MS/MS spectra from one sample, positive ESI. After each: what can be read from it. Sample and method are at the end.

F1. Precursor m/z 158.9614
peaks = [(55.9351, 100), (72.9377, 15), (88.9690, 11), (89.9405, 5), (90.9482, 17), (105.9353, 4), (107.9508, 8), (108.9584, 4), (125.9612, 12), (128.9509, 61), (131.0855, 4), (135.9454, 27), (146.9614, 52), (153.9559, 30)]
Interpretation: Reads as inorganic or metal-containing ion. Estimated probability 0.80. Elutes at 169 s.

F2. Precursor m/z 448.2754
peaks = [(56.0319, 4), (74.0971, 15), (83.9774, 5), (87.0446, 100, "C4H7O2+"), (89.0601, 21, "C4H9O2+"), (113.0599, 12, "C6H9O2+"), (131.0711, 7, "C6H11O3+"), (133.0868, 5, "C6H13O3+"), (186.0633, 5), (217.8911, 17), (217.9179, 18), (303.3351, 8)]
Interpretation: Likely formula C18H38O11 ([M+NH4]+, ion C18H42NO11+). A better scan would help confirm this. Estimated probability 0.90. Elutes at 171 s.

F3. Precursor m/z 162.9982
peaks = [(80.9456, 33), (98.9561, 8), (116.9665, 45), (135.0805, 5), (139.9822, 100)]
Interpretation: Reads as inorganic or metal-containing ion. Estimated probability 0.80. Elutes at 171 s.

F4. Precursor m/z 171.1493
peaks = [(55.0549, 15, "C4H7+"), (72.0450, 97, "C3H6NO+"), (83.0860, 24, "C6H11+"), (89.0714, 100, "C3H9N2O+"), (143.0862, 4), (156.0932, 5), (171.1492, 83, "precursor")]
Interpretation: Likely formula C9H18N2O ([M+H]+, ion C9H19N2O+). Estimated probability 0.90. Elutes at 172 s.
Chance of each structure for C9H18N2O [M+H]+: 3-Cyclohexyl-1,1-dimethylurea, CN(C)C(=O)NC1CCCCC1: 0.24; not listed: 0.76

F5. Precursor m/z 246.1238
peaks = [(56.0502, 100, "C3H6N+"), (58.0658, 7, "C3H8N+"), (83.0609, 6, "C4H7N2+"), (97.0765, 14, "C5H9N2+"), (99.0922, 6, "C5H11N2+"), (104.0499, 5, "C7H6N+"), (125.0709, 5, "C6H9N2O+"), (159.0915, 6, "C10H11N2+"), (187.0862, 5, "C11H11N2O+"), (204.1136, 4, "C11H14N3O+"), (218.1290, 28, "C12H16N3O+"), (228.1136, 12, "C13H14N3O+")]
Interpretation: [M+H]+ of C13H15N3O2; best candidate, uncertain: Cc1c(N(C)C=O)c(=O)n(-c2ccccc2)n1C. Likely class: Azoles. Estimated probability 0.63. Elutes at 172 s.
Chance of each structure for C13H15N3O2 [M+H]+: Cc1c(N(C)C=O)c(=O)n(-c2ccccc2)n1C: 0.63; CN(C)c1c(C=O)n(C)n(-c2ccccc2)c1=O: 0.03; not listed: 0.34

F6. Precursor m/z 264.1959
peaks = [(58.0658, 81, "C3H8N+"), (91.0547, 100, "C7H7+"), (107.0492, 5, "C7H7O+"), (133.0650, 5, "C9H9O+"), (147.0921, 5), (172.1333, 34, "C9H18NO2+"), (204.1016, 6), (220.1337, 5, "C13H18NO2+"), (246.1151, 5), (246.1508, 5), (246.1844, 5), (262.0969, 7), (264.1958, 91, "precursor")]
Interpretation: Likely formula C16H26NO2 ([M]+, ion C16H26NO2+). Estimated probability 0.88. Elutes at 174 s.
Chance of each structure for C16H26NO2 [M]+: C[N+](C)(CCCCCCC(=O)O)Cc1ccccc1 (in silico): 0.18; not listed: 0.82

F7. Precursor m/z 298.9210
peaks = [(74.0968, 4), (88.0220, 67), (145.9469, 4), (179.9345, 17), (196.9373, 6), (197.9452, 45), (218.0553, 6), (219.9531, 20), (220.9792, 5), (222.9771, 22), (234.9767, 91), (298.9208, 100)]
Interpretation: Reads as inorganic or metal-containing ion. Estimated probability 0.80. Elutes at 175 s.

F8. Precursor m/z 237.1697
peaks = [(55.9350, 17), (59.0498, 100, "C3H7O+"), (103.0757, 24, "C5H11O2+"), (108.0684, 11), (119.0854, 9, "C9H11+"), (120.0889, 9), (137.0594, 12), (149.0963, 12, "C10H13O+"), (177.0902, 16), (183.9116, 14), (191.1060, 9), (201.9229, 11), (213.9217, 25), (220.0999, 21)]
Interpretation: Likely formula C11H24O5 ([M+H]+, ion C11H25O5+). Likely class: Organooxygen compounds. A better scan would help confirm this. Estimated probability 0.92. Elutes at 176 s.
Chance of each structure for C11H24O5 [M+H]+: 1-[1-[2-(2-methoxyethoxy)ethoxy]propan-2-yloxy]propan-2-ol, COCCOCCOCC(C)OCC(C)O: 0.10; COCCOCCOCC(C)OCCOC (in silico): 0.05; COCCOCCCOCCOCCOC (in silico): 0.03; 2-[2-[2-(2-methoxyethoxy)ethoxy]propoxy]propan-1-ol, COCCOCCOC(C)COC(C)CO: 0.03; not listed: 0.79

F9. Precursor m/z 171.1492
peaks = [(55.0549, 14, "C4H7+"), (72.0450, 91, "C3H6NO+"), (83.0861, 25, "C6H11+"), (89.0714, 100, "C3H9N2O+"), (143.0856, 4), (148.9774, 5), (153.0699, 6), (171.1491, 86, "precursor")]
Interpretation: Likely formula C9H18N2O ([M+H]+, ion C9H19N2O+). Estimated probability 0.89. Elutes at 178 s.
Chance of each structure for C9H18N2O [M+H]+: 3-Cyclohexyl-1,1-dimethylurea, CN(C)C(=O)NC1CCCCC1: 0.24; not listed: 0.76

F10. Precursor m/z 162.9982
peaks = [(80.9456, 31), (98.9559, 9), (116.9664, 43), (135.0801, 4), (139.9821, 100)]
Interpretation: Reads as inorganic or metal-containing ion. Estimated probability 0.80. Elutes at 178 s.

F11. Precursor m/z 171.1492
peaks = [(55.0550, 12, "C4H7+"), (72.0450, 90, "C3H6NO+"), (83.0861, 25, "C6H11+"), (89.0714, 100, "C3H9N2O+"), (143.0853, 7), (148.9770, 6), (156.0940, 5), (171.1492, 79, "precursor")]
Interpretation: Likely formula C9H18N2O ([M+H]+, ion C9H19N2O+). Estimated probability 0.90. Elutes at 184 s.
Chance of each structure for C9H18N2O [M+H]+: 3-Cyclohexyl-1,1-dimethylurea, CN(C)C(=O)NC1CCCCC1: 0.24; not listed: 0.76

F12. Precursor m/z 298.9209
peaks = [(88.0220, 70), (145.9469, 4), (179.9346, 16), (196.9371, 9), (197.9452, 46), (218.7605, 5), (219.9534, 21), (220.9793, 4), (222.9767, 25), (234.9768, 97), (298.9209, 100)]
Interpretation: Reads as inorganic or metal-containing ion. Estimated probability 0.80. Elutes at 187 s.

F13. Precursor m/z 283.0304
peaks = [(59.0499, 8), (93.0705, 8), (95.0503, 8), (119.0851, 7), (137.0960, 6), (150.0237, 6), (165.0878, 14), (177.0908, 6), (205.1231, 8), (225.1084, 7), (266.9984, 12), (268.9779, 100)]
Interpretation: Reads as inorganic or metal-containing ion. A better scan would help confirm this. Estimated probability 0.78. Elutes at 189 s.

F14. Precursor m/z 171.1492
peaks = [(55.0550, 10, "C4H7+"), (72.0450, 84, "C3H6NO+"), (83.0861, 25, "C6H11+"), (89.0714, 100, "C3H9N2O+"), (111.0443, 5), (148.9770, 5), (156.0932, 5), (171.1491, 83, "precursor")]
Interpretation: Likely formula C9H18N2O ([M+H]+, ion C9H19N2O+). Estimated probability 0.89. Elutes at 190 s.
Chance of each structure for C9H18N2O [M+H]+: 3-Cyclohexyl-1,1-dimethylurea, CN(C)C(=O)NC1CCCCC1: 0.23; not listed: 0.77

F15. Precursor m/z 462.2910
peaks = [(59.0498, 5, "C3H7O+"), (73.0292, 5, "C3H5O2+"), (74.0970, 7), (87.0446, 100, "C4H7O2+"), (89.0603, 21, "C4H9O2+"), (113.0597, 12, "C6H9O2+"), (131.0707, 9, "C6H11O3+"), (133.0861, 8, "C6H13O3+")]
Interpretation: Likely formula C19H40O11 ([M+NH4]+, ion C19H44NO11+). Estimated probability 0.73. Elutes at 194 s.
Chance of each structure for C19H40O11 [M+NH4]+: OCCOCCOCCOCCOCCOCCOCCOCCOCCOCO: 0.34; COC(O)COCCOCCOCCOCCOCCOCCOCCOCCO: 0.10; not listed: 0.56

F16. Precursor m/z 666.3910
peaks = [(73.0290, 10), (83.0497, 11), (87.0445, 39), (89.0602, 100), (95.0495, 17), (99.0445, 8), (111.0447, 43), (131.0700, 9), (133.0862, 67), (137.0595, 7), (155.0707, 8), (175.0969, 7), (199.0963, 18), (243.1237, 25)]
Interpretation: Small ions: 155.0707 C8H11O3+, 133.0862 C6H13O3+, 131.0700 C6H11O3+, 99.0445 C5H7O2+, 95.0495 C6H7O+, 89.0602 C4H9O2+, 87.0445 C4H7O2+. Elutes at 195 s.

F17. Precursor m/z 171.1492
peaks = [(55.0549, 16, "C4H7+"), (72.0450, 94, "C3H6NO+"), (83.0861, 26, "C6H11+"), (89.0714, 100, "C3H9N2O+"), (139.0949, 6), (148.9768, 5), (156.0935, 5), (171.1492, 76, "precursor")]
Interpretation: Likely formula C9H18N2O ([M+H]+, ion C9H19N2O+). Estimated probability 0.90. Elutes at 195 s.
Chance of each structure for C9H18N2O [M+H]+: 3-Cyclohexyl-1,1-dimethylurea, CN(C)C(=O)NC1CCCCC1: 0.24; not listed: 0.76

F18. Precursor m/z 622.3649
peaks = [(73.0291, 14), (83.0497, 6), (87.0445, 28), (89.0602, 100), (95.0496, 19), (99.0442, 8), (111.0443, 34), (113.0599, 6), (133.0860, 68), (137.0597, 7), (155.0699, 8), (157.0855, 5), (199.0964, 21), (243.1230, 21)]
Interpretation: Candidate ion formulas, none certain: C26H56NO15+ (score 0.36, explains 78%). Small ions: 155.0699 C8H11O3+, 133.0860 C6H13O3+, 113.0599 C6H9O2+, 111.0443 C6H7O2+, 99.0442 C5H7O2+, 95.0496 C6H7O+, 89.0602 C4H9O2+, 87.0445 C4H7O2+, 83.0497 C5H7O+. Elutes at 196 s.

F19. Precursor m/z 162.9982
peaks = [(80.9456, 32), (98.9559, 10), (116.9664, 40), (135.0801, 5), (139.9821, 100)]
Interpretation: Reads as inorganic or metal-containing ion. Estimated probability 0.80. Elutes at 197 s.

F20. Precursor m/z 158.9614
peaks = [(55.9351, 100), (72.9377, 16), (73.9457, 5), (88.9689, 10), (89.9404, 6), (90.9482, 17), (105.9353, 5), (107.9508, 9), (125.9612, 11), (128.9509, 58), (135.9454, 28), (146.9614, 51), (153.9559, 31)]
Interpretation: Reads as inorganic or metal-containing ion. Estimated probability 0.80. Elutes at 199 s.

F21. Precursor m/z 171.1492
peaks = [(55.0548, 13, "C4H7+"), (72.0450, 100, "C3H6NO+"), (83.0860, 31, "C6H11+"), (89.0714, 97, "C3H9N2O+"), (143.0853, 8), (148.9770, 5), (156.0933, 7), (171.1491, 88, "precursor")]
Interpretation: Likely formula C9H18N2O ([M+H]+, ion C9H19N2O+). Estimated probability 0.89. Elutes at 202 s.
Chance of each structure for C9H18N2O [M+H]+: 3-Cyclohexyl-1,1-dimethylurea, CN(C)C(=O)NC1CCCCC1: 0.23; not listed: 0.77

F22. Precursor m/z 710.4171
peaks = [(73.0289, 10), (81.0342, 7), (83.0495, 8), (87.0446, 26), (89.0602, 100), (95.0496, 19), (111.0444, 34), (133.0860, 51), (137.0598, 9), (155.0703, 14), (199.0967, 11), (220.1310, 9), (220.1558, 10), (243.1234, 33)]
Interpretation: Candidate ion formulas, none certain: C30H64NO17+ (score 0.54, explains 84%). The first would be C30H60O17 as [M+NH4]+. If C30H64NO17+: fragment formulas: 243.1234 C12H19O5+, 199.0967 C10H15O4+, 155.0703 C8H11O3+, 137.0598 C8H9O2+, 133.0860 C6H13O3+, 111.0444 C6H7O2+, 95.0496 C6H7O+, 89.0602 C4H9O2+, 87.0446 C4H7O2+, 83.0495 C5H7O+, 81.0342 C5H5O+, 73.0289 C3H5O2+. Elutes at 203 s.

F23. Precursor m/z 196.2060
peaks = [(55.0550, 5, "C4H7+"), (83.0861, 16, "C6H11+"), (114.1280, 34, "C7H16N+"), (196.2060, 100, "precursor")]
Interpretation: [M+H]+ of C13H25N; best candidate, uncertain: N,N-Dicyclohexylmethylamine, CN(C1CCCCC1)C1CCCCC1. Likely class: Organonitrogen compounds. Estimated probability 0.60. Elutes at 204 s.
Chance of each structure for C13H25N [M+H]+: N,N-Dicyclohexylmethylamine, CN(C1CCCCC1)C1CCCCC1: 0.60; N-hept-6-enylcyclohexanamine, C=CCCCCCNC1CCCCC1: 0.07; not listed: 0.33

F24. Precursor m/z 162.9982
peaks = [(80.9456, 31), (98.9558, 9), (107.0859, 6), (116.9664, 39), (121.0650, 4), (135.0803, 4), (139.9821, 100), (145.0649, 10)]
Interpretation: Reads as inorganic or metal-containing ion. Estimated probability 0.80. Elutes at 204 s.

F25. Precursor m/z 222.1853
peaks = [(56.0502, 6, "C3H6N+"), (73.0472, 5), (107.0493, 46, "C7H7O+"), (121.0648, 37, "C8H9O+"), (135.0804, 12, "C9H11O+ (piece *C(CC)c1cccc(O)c1)"), (136.1202, 6), (149.0594, 5), (176.1070, 5), (204.1023, 6), (204.1388, 4), (218.9527, 11), (222.1851, 100, "precursor")]
Interpretation: [M+H]+ of C14H23NO, probably Tapentadol, CCC(c1cccc(O)c1)C(C)CN(C)C. Likely class: Benzene and substituted derivatives. Estimated probability 0.86. Elutes at 205 s.
Chance of each structure for C14H23NO [M+H]+: Tapentadol, CCC(c1cccc(O)c1)C(C)CN(C)C: 0.86; not listed: 0.14

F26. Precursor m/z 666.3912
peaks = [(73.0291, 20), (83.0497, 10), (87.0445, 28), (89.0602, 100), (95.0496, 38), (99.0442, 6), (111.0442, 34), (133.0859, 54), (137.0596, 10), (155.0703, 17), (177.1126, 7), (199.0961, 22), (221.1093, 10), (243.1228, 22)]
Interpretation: Candidate ion formulas, none certain: C28H60NO16+ (score 0.34, explains 85%). Small ions: 155.0703 C8H11O3+, 133.0859 C6H13O3+, 111.0442 C6H7O2+, 99.0442 C5H7O2+, 95.0496 C6H7O+, 89.0602 C4H9O2+, 87.0445 C4H7O2+, 83.0497 C5H7O+. Elutes at 207 s.

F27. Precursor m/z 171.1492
peaks = [(55.0549, 19, "C4H7+"), (72.0450, 99, "C3H6NO+"), (83.0861, 39, "C6H11+"), (89.0714, 100, "C3H9N2O+"), (107.0862, 4, "C8H11+"), (143.0855, 7), (148.9770, 6), (156.0935, 8), (171.1492, 95, "precursor")]
Interpretation: Likely formula C9H18N2O ([M+H]+, ion C9H19N2O+). Estimated probability 0.89. Elutes at 208 s.
Chance of each structure for C9H18N2O [M+H]+: 3-Cyclohexyl-1,1-dimethylurea, CN(C)C(=O)NC1CCCCC1: 0.23; not listed: 0.77

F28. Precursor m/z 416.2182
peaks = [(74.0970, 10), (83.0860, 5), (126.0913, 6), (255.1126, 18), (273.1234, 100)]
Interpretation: Candidate ion formulas, none certain: C22H30N3O5+ (score 0.65, explains 70%). The first would be C22H29N3O5 as [M+H]+. If C22H30N3O5+: peaks explained: 273.1234 C15H17N2O3+, 255.1126 C15H15N2O2+, 126.0913 C7H12NO+, 83.0860 C6H11+, 74.0970 C4H12N+. Elutes at 209 s.

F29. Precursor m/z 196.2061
peaks = [(55.0549, 7, "C4H7+"), (55.9350, 2), (83.0861, 20, "C6H11+"), (114.1280, 34, "C7H16N+"), (172.9918, 2), (178.9834, 1), (196.2061, 100, "precursor")]
Interpretation: [M+H]+ of C13H25N; best candidate, uncertain: N,N-Dicyclohexylmethylamine, CN(C1CCCCC1)C1CCCCC1. Likely class: Organonitrogen compounds. Estimated probability 0.60. Elutes at 209 s.
Chance of each structure for C13H25N [M+H]+: N,N-Dicyclohexylmethylamine, CN(C1CCCCC1)C1CCCCC1: 0.60; N-hept-6-enylcyclohexanamine, C=CCCCCCNC1CCCCC1: 0.07; not listed: 0.33

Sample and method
Source given for the study: environmental samples
MS platform: Q Exactive HF
Preparation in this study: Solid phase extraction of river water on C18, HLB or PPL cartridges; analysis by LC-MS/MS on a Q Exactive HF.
Run details: extract: PPL solid phase extraction; material: river water dissolved organic matter
Study: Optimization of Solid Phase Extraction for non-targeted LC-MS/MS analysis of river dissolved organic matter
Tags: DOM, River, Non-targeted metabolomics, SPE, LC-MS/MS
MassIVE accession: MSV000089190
